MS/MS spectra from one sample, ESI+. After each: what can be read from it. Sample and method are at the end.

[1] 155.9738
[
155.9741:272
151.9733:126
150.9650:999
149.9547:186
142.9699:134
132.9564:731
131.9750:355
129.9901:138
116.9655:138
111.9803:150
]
Likely inorganic or metal-containing ion. This scan alone may not settle the call. Observed at 5.4 min.

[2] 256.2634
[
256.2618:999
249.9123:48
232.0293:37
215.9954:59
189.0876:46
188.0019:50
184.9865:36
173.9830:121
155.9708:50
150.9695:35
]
Ion formula probably C16H34NO+. Observed at 5.6 min.

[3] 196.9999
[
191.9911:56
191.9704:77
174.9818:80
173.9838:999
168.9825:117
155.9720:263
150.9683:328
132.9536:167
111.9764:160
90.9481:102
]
Likely inorganic or metal-containing ion. Observed at 5.7 min.

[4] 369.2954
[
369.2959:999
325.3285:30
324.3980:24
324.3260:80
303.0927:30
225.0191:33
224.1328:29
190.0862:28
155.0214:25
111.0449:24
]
Not annotated. Observed at 5.9 min.

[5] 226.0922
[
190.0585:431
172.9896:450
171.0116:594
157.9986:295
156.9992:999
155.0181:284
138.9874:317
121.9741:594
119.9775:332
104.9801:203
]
Not annotated. Observed at 5.9 min.

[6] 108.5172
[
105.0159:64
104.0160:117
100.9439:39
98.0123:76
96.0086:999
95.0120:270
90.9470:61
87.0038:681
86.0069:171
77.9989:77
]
Unassigned. Observed at 6.0 min.

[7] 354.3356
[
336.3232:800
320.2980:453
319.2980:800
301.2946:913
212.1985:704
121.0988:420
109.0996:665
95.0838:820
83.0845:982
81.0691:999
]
Precursor loses H2O to 336.3232, H2O + NH3 to 319.2980. Main product ions: 336.3232 C22H42NO+, 319.2980 C22H39O+, 83.0845 C6H11+, 81.0691 C6H9+. Composition C22H44NO2+; not identified further. Observed at 6.2 min.

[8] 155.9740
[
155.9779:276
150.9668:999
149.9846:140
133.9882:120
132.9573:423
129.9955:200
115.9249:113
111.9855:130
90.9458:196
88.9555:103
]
Likely inorganic or metal-containing ion. Observed at 6.2 min.

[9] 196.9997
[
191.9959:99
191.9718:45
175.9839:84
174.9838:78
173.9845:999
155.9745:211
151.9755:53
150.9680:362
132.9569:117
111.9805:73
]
Likely inorganic or metal-containing ion. Observed at 6.3 min.

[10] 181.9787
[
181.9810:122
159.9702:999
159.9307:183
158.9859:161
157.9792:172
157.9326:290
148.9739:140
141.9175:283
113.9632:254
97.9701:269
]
No confident match or formula. Observed at 6.4 min.

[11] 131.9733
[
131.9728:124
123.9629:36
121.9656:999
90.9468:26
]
Probably not a sample metabolite as such: iron adduct ion, FeC2H6NO2+. Observed at 6.6 min.

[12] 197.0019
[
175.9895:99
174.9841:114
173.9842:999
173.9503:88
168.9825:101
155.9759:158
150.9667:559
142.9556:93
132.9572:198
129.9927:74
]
Likely inorganic or metal-containing ion. Observed at 6.8 min.

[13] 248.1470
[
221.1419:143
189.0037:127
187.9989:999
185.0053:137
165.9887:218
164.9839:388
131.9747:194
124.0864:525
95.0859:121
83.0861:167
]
No confident match or formula. Observed at 6.9 min.

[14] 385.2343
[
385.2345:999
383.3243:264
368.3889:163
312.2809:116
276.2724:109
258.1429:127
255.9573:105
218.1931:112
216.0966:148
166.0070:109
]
Composition C22H34NaO4+; not identified further. This ion alone may not settle the call. Much of the strong signal is not assigned to this ion. Observed at 7.0 min.

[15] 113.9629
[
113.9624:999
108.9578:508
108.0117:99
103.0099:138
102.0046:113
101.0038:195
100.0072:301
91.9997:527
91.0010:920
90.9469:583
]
Likely inorganic or metal-containing ion. This scan alone may not settle the call. Observed at 7.0 min.

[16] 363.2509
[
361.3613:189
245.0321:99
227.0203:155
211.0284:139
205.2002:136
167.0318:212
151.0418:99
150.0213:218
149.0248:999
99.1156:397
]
Composition C22H35O4+; not identified further. This scan alone may not settle the call. Observed at 7.0 min.

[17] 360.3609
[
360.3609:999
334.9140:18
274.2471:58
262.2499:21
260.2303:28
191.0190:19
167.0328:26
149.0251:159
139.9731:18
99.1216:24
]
Ion formula probably C25H46N+. Observed at 7.0 min.

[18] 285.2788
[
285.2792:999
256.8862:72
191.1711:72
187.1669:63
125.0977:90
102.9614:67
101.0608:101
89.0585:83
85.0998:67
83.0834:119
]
Ion formula probably C18H37O2+. Observed at 7.4 min.

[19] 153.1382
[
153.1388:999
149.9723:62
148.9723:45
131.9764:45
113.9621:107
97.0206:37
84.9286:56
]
Ion formula probably C9H17N2+. Observed at 7.5 min.

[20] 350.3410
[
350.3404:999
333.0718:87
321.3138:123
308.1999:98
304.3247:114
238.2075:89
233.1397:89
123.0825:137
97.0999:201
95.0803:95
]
No annotation. Observed at 7.5 min.

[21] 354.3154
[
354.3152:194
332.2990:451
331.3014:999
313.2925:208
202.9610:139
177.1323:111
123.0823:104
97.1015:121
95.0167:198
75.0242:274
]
No confident match or formula. Observed at 7.6 min.

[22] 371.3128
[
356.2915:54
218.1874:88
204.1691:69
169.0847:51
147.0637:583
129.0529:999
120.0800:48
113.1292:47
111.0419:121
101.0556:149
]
Composition C22H43O4+; not identified further. This scan alone may not settle the call. Much of the strong signal is not assigned to this ion. Observed at 7.6 min.

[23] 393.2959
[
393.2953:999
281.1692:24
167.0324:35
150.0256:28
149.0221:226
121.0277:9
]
C22H42NaO4+; most likely C22H42O4 as [M+Na]+. No structure assigned. Observed at 7.7 min.

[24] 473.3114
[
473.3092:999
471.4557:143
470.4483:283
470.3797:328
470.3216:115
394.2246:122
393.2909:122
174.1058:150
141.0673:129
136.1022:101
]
No annotation. Observed at 7.8 min.

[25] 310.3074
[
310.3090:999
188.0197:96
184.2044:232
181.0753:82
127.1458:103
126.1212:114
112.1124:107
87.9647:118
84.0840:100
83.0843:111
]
No annotation. Observed at 8.0 min.

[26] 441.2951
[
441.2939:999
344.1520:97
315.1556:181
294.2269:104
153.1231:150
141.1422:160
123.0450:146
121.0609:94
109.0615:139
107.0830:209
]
Unassigned. Observed at 8.1 min.

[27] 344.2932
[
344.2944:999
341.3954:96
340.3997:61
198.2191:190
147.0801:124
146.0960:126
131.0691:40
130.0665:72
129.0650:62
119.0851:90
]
Peaks explained: 147.0801 C10H11O+, 146.0960 C10H12N+. Ion formula probably C23H38NO+. Observed at 8.2 min.

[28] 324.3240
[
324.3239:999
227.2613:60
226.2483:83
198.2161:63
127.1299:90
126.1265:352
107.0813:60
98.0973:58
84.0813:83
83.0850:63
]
Ranked ion formulas (unconfirmed): C21H42NO+ 0.30. Observed at 8.4 min.

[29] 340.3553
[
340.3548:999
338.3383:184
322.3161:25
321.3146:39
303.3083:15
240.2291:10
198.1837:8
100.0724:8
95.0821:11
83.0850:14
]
Ion formula probably C22H46NO+. The call may need more than this one scan. Observed at 8.5 min.

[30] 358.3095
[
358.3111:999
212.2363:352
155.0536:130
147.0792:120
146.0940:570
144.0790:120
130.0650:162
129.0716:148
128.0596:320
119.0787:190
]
Not annotated. Observed at 8.5 min.

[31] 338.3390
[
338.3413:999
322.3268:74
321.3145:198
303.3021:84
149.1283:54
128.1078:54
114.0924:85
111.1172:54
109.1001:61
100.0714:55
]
Precursor loses H2O + NH3 to 303.3021. Ion formula probably C22H44NO+. This scan alone may not settle the call. Observed at 8.5 min.

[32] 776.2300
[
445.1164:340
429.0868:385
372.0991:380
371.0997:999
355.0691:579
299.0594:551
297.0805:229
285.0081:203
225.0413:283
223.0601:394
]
Likely siloxane background ion. This scan alone may not settle the call. Observed at 8.6 min.

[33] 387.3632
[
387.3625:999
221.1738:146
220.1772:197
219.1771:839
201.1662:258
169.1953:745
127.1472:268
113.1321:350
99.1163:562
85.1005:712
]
Unassigned. Observed at 8.7 min.

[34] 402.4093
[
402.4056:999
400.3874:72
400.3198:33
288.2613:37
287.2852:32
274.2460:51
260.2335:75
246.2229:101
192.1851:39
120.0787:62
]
Unassigned. Observed at 8.7 min.

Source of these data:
Instrument: maXis
Sample metadata: run type: blank; method: reverse phase C18, ESI positive, maXis II
Project: twin study
